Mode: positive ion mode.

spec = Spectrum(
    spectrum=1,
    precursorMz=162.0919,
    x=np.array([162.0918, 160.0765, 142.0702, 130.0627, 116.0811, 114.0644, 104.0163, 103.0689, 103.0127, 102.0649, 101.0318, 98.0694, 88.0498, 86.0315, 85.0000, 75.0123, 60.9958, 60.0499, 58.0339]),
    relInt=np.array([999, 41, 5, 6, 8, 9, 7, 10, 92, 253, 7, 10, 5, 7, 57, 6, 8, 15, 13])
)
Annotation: Best ion formula, uncertain: C10H12NO+. This scan alone may not settle the call. Elutes at 0.2 min.

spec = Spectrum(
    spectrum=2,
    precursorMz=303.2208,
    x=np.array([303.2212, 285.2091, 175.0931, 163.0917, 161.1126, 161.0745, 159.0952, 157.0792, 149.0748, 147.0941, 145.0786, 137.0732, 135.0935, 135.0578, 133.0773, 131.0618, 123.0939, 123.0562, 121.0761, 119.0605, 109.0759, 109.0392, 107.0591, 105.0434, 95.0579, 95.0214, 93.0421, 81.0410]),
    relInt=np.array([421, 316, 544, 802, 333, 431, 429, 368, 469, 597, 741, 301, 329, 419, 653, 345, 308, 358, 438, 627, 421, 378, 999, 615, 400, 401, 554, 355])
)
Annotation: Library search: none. No confident formula. Precursor loses H2O to 285.2091. Elutes at 0.1 min.

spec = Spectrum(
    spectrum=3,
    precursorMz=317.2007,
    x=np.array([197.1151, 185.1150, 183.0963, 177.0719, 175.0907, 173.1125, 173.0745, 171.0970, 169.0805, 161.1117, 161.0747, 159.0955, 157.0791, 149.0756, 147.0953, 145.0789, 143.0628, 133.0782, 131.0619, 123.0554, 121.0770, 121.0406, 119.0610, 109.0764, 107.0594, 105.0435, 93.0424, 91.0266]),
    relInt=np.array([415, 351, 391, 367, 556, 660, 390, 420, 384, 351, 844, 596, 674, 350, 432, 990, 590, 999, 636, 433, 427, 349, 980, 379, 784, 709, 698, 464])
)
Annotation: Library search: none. No confident formula. Low-mass fragments fit 109.0764 C6H9N2+. Elutes at 2.2 min.

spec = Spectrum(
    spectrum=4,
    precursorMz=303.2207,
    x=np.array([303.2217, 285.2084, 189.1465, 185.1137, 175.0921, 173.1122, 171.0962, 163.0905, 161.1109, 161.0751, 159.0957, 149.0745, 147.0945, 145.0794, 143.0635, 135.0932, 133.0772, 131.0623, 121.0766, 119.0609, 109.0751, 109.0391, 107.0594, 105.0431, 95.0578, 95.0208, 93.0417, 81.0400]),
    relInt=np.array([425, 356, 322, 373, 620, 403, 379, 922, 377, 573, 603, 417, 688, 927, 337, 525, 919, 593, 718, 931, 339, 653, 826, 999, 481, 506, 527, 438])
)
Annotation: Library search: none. No confident formula. Elutes at 3.2 min.

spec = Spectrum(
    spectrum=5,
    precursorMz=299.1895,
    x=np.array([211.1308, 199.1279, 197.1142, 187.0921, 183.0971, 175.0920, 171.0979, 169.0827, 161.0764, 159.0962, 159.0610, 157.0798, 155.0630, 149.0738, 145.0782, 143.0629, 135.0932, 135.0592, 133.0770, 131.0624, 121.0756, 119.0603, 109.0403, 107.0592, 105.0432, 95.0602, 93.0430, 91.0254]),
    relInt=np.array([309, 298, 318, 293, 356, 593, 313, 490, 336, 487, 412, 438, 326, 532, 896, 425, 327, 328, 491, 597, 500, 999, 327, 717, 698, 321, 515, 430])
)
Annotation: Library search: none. No confident formula. Low-mass fragments fit 121.0756 C7H9N2+, 95.0602 C5H7N2+. Elutes at 2.8 min.

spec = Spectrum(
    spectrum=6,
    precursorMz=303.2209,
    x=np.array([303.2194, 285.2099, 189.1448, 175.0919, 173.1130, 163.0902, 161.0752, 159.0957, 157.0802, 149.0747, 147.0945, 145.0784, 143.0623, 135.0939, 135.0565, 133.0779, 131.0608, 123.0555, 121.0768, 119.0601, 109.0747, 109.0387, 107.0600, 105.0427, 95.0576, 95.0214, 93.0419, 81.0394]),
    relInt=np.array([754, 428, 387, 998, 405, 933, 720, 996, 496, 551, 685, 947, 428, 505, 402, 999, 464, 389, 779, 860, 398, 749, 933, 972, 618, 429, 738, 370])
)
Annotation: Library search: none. No confident formula. Precursor loses H2O to 285.2099. Elutes at 0.7 min.

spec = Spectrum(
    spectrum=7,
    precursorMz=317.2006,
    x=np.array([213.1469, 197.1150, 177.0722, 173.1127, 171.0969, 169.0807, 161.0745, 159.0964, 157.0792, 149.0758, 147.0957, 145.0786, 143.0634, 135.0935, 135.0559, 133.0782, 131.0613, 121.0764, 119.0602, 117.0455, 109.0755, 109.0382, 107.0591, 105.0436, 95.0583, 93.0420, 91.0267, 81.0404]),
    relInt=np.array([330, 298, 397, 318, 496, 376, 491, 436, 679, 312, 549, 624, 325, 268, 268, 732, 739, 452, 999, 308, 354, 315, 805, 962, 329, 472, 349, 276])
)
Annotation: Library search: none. No confident formula. Low-mass fragments fit 121.0764 C7H9N2+, 119.0602 C7H7N2+, 109.0755 C6H9N2+. Elutes at 1.7 min.

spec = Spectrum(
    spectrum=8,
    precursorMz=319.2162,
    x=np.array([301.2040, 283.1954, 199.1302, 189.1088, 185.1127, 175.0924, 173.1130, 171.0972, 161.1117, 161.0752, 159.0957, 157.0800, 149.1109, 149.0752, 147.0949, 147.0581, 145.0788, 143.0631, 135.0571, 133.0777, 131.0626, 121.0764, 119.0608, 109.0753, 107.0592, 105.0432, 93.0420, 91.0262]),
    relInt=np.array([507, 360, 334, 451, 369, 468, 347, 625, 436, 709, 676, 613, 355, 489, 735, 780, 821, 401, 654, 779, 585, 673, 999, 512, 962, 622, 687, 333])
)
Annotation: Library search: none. No confident formula. Precursor loses H2O to 301.2040, 2 H2O to 283.1954. Low-mass fragments fit 121.0764 C7H9N2+, 119.0608 C7H7N2+. Elutes at 3.5 min.

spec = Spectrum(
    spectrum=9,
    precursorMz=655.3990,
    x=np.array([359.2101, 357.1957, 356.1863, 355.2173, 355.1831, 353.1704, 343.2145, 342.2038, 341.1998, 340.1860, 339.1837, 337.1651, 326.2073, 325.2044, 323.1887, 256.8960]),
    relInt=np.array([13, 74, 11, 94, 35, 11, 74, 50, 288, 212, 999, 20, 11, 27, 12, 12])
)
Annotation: Best ion formula, uncertain: C40H56NaO6+. Much of the strong signal is not assigned to this ion. Elutes at 3.3 min.

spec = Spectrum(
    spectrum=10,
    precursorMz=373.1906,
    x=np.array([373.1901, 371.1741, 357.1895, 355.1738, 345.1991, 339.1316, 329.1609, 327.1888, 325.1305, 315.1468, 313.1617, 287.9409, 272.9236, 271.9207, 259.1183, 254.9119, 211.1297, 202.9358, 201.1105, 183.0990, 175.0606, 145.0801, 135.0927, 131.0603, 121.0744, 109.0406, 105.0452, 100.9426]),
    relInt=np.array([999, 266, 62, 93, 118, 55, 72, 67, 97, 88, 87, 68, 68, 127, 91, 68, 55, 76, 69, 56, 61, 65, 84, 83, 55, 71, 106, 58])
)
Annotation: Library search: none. No confident formula. Low-mass fragments fit 131.0603 C8H7N2+, 105.0452 C6H5N2+. Elutes at 2.8 min.

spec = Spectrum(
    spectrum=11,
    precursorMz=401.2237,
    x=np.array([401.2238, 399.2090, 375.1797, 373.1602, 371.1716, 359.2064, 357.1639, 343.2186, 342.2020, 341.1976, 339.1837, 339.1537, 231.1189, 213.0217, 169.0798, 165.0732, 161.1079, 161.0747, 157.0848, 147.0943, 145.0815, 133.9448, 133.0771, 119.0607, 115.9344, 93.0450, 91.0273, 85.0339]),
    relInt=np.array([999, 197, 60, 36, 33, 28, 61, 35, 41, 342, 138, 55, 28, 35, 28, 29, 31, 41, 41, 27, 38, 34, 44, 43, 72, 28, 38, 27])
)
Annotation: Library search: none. No confident formula. Low-mass fragments fit 161.1079 C10H13N2+, 119.0607 C7H7N2+, 93.0450 C5H5N2+. Elutes at 3.5 min.

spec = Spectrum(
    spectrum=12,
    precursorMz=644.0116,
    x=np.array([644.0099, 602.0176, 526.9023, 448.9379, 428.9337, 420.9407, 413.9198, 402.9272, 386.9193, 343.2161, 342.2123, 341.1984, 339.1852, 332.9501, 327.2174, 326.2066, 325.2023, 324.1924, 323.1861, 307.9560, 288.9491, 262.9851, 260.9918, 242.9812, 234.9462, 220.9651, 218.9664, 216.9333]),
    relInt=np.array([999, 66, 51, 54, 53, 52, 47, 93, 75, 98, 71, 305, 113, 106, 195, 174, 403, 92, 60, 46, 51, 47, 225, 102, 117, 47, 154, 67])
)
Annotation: Likely inorganic or metal-containing ion. This scan alone may not settle the call. Elutes at 0.2 min.

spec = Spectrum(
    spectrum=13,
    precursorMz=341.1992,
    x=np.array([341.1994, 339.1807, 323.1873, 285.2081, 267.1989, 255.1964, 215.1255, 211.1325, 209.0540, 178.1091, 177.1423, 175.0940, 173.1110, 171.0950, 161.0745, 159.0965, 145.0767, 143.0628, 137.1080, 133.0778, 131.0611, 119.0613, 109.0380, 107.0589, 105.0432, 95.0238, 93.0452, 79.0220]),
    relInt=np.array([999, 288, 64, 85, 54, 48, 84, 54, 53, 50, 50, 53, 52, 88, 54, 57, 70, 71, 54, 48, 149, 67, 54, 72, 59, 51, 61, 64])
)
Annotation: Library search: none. No confident formula. Precursor loses H2O to 323.1873, C2H2O3 to 267.1989. Low-mass fragments fit 95.0238 C4H3N2O+, 93.0452 C5H5N2+. Elutes at 3.0 min.

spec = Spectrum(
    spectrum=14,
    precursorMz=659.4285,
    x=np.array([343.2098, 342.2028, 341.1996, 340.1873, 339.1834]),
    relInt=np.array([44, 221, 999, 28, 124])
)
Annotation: Best ion formula, uncertain: C40H60NaO6+. This scan alone may not settle the call. Much of the strong signal is not assigned to this ion. Elutes at 3.5 min.

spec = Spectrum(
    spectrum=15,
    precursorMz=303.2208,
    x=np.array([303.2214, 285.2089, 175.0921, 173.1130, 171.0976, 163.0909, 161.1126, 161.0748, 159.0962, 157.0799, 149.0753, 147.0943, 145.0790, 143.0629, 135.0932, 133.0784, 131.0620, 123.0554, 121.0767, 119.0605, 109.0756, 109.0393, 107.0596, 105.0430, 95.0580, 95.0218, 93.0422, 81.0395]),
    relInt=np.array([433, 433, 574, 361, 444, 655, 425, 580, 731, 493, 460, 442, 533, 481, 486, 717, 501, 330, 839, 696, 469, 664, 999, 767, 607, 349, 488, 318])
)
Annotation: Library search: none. No confident formula. Precursor loses H2O to 285.2089. Elutes at 1.3 min.

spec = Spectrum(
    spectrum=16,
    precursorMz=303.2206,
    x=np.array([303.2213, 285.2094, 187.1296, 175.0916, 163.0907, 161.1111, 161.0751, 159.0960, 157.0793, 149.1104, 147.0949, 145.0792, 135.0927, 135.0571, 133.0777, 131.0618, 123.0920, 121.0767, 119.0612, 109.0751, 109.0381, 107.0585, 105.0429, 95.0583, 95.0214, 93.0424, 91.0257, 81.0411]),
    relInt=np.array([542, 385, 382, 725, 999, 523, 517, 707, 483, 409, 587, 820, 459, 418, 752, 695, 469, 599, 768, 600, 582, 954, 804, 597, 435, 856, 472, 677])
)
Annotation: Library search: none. No confident formula. Precursor loses H2O to 285.2094. Elutes at 2.6 min.

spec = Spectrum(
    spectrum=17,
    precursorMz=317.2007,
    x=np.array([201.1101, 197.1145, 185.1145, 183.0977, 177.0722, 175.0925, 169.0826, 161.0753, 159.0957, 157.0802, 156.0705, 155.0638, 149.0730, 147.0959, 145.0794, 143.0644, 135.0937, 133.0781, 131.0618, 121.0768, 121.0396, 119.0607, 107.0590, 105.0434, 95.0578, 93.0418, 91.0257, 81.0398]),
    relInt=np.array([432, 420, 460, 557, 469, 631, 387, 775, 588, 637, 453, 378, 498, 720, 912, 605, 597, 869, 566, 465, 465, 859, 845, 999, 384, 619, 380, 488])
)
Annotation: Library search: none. No confident formula. Low-mass fragments fit 119.0607 C7H7N2+. Elutes at 1.0 min.

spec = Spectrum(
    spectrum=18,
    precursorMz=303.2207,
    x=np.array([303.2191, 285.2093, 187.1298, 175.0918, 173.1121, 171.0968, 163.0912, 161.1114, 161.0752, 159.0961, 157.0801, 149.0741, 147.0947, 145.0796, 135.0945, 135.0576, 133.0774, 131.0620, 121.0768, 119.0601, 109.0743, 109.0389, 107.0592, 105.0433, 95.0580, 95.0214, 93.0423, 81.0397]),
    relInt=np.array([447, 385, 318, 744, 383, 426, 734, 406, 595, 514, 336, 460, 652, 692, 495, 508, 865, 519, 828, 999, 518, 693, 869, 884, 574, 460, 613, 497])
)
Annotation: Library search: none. No confident formula. Precursor loses H2O to 285.2093. Elutes at 2.0 min.

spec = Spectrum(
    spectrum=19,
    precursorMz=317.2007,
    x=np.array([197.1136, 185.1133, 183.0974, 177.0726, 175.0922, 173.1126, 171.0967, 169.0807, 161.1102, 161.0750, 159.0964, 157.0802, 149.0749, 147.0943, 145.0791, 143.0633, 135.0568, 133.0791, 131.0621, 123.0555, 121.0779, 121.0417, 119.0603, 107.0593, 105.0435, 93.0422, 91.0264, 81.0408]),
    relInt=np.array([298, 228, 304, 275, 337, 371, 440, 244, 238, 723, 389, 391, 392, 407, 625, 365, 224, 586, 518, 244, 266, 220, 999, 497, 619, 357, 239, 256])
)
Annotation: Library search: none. No confident formula. Low-mass fragments fit 119.0603 C7H7N2+. Elutes at 0.2 min.

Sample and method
Source: Sarcophyton glaucum
MS platform: maXis
Genotype: clade F
Latitude and longitude as deposited: 7.26 N, 134.52 E
Method: C18 reverse phase, ESI positive, maXis
Material: soft coral tissue, dried
Extract: dichloromethane-methanol (1:1)
Title: Sarcophyton coral samples from Palau
Tags: coral
